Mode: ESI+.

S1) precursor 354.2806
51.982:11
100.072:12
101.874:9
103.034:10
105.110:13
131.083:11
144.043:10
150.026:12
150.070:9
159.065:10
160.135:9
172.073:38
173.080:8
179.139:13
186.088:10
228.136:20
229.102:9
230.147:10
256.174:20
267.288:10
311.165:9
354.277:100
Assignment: The ion is C24H36NO+. A better scan would help confirm this. Some main peaks are unassigned, so the spectrum may be mixed. Observed at 8.1 min.

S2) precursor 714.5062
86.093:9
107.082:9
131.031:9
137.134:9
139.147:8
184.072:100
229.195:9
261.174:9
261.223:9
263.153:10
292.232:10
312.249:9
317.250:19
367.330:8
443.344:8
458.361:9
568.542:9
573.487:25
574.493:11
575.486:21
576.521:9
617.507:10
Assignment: Ion formula probably C39H73NO8P+. Class: Glycerophospholipids. Observed at 9.5 min.
Fragment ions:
139.147 C10H19+
229.195 C17H25+
458.361 C29H48NO3+
573.487 C37H65O4+ loss of C2H8NO4P
617.507 C39H69O5+ loss of H4NO3P

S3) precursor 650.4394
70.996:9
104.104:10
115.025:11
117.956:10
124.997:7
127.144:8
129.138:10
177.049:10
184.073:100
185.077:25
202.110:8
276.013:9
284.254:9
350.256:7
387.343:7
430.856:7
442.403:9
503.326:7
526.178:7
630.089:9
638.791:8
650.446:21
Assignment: Probably PC 25:1;O, C33H64NO9P, as [M+H]+. Observed at 7.8 min.
Fragment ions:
387.343 C23H47O4+
442.403 C30H52NO+
503.326 C30H48O4P+ loss of C3H17NO5

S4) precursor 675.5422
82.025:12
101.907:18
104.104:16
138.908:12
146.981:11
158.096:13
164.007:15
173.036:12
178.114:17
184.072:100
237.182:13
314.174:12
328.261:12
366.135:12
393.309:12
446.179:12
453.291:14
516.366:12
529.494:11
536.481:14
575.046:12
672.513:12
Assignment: Probably SM 32:1;O2, C37H75N2O6P, as [M+H]+. Observed at 8.2 min.

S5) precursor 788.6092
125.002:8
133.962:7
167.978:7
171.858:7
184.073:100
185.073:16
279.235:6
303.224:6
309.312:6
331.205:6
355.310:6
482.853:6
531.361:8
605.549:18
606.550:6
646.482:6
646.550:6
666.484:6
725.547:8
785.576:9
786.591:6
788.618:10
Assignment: A weak lead: PC 36:1, C44H86NO8P, [M+H]+. Observed at 9.8 min.
Fragment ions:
309.312 C21H41O+
605.549 C39H73O4+ loss of C5H14NO4P
646.482 C35H69NO7P+ loss of C9H18O
646.550 C37H77NO5P+ loss of C7H10O3
725.547 C42H78O7P+ loss of C2H9NO
788.618 precursor

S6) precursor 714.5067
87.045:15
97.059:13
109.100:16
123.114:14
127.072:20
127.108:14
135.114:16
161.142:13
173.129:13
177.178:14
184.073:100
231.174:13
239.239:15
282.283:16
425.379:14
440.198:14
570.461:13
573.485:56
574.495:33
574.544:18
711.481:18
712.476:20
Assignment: Ion formula probably C39H73NO8P+. Class: Glycerophospholipids. Observed at 9.6 min.
Fragment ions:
109.100 C8H13+
231.174 C16H23O+
425.379 C30H49O+
570.461 C33H65NO4P+ loss of C6H8O4
573.485 C37H65O4+ loss of C2H8NO4P
574.495 C33H69NO4P+ loss of C6H4O4

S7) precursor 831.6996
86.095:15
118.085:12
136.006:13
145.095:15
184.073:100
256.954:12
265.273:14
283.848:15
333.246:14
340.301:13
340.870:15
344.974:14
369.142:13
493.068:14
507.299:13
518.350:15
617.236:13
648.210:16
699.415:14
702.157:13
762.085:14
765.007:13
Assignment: Ion formula probably C47H96N2O7P+. A better scan would help confirm this. Observed at 6.7 min.

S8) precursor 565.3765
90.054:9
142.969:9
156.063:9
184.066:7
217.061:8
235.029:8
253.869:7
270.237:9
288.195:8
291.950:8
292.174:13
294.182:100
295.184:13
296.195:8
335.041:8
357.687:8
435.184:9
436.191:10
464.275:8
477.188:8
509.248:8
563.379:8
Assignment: Ion formula probably C36H50N2NaO2+. Another ion of the same compound would help confirm this. Observed at 6.3 min.
Fragment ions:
90.054 C3H8NO2+
217.061 C14H10NaO+
288.195 C18H26NO2+

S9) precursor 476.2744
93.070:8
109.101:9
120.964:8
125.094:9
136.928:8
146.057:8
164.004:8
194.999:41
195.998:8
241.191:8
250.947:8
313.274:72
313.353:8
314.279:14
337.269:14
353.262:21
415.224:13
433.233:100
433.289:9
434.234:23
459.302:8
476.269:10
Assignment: A weak lead: LPE 16:0, C21H44NO7P, [M+Na]+. Observed at 6.7 min.
Fragment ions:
93.070 C7H9+
109.101 C8H13+
313.274 C19H37O3+ loss of C2H7NNaO4P
337.269 C19H38NaO3+ loss of C2H6NO4P
353.262 C19H38NaO4+ loss of C2H6NO3P
433.233 C19H39NaO7P+ loss of C2H5N
476.269 precursor

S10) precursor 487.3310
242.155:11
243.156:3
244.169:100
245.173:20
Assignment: [2M+H]+ of C16H21NO, probably HHQ, CCCCCCCc1cc(=O)c2ccccc2[nH]1. Class: Quinolines and derivatives. Another ion of the same compound would help confirm this. Observed at 5.4 min.
Fragment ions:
242.155 C16H20NO+
244.169 C16H22NO+

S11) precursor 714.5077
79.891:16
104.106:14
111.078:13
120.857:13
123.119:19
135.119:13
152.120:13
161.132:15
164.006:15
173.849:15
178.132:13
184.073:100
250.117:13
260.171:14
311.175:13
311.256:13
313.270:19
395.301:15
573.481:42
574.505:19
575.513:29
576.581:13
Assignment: Ion formula probably C39H73NO8P+. Observed at 9.5 min.

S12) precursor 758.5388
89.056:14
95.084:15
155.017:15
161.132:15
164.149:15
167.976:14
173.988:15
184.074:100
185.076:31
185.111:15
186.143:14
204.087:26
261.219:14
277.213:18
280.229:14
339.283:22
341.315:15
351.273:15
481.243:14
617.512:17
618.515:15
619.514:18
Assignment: Ion formula probably C41H77NO9P+. A better scan would help confirm this. Observed at 9.1 min.
Fragment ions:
95.084 C7H11+
161.132 C12H17+
204.087 C8H14NO5+
261.219 C18H29O+
351.273 C18H39O6+
617.512 C39H69O5+ loss of C2H8NO4P
618.515 C35H73NO5P+ loss of C6H4O4

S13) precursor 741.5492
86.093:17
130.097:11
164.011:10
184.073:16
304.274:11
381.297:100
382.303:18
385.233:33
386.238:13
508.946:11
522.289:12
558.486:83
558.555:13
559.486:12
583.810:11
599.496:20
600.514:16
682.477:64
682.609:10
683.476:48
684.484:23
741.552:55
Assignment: Ion formula probably C41H78N2O7P+. Observed at 9.2 min.
Fragment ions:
558.486 C36H64NO3+ loss of C5H14NO4P
558.555 C38H72NO+ loss of C3H6NO6P
682.477 C38H69NO7P+ loss of C3H9N
683.476 C37H68N2O7P+ loss of C4H10
741.552 precursor

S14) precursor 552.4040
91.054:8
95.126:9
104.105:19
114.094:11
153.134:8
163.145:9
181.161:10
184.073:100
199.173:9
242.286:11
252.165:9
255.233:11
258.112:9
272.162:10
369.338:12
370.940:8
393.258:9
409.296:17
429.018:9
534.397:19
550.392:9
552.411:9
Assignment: A weak lead: LPC 20:0, C28H58NO7P, [M+H]+. Observed at 8.2 min.
Fragment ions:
91.054 C7H7+
255.233 C16H31O2+

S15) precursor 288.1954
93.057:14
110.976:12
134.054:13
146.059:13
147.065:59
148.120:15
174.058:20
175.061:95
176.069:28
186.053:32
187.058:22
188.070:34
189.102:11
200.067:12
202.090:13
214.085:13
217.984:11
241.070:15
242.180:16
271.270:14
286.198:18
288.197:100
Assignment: The ion is C18H26NO2+. Some main peaks are unassigned, so the spectrum may be mixed. Observed at 8.5 min.

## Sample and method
Organism listed for the study: Homo sapiens
MS platform: maXis
Study design: Cultured microbial communities from cystic fibrosis sputum were grown in tubes and sectioned along an oxygen gradient. Tubes were treated with antibiotics (tobramycin) or left untreated, and sections were profiled by LC-MS.
Preparation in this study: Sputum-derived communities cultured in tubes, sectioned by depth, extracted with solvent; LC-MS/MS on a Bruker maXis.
Sample metadata: treatment: untreated; material: sputum culture section
Dataset: 3D WinCF Tubes
